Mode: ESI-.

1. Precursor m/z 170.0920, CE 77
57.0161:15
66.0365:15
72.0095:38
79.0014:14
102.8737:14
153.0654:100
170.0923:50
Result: Losses from the precursor: NH3 to 153.0654. Formula: undetermined. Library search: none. tR 7.2 min.

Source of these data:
Organism or sample type: Escherichia coli
Instrument: Thermo Orbitrap Exploris 240
Strain: clinical isolate
Dose: 4x MIC
Material: bacterial cell pellet
Time: 2 h
Dataset: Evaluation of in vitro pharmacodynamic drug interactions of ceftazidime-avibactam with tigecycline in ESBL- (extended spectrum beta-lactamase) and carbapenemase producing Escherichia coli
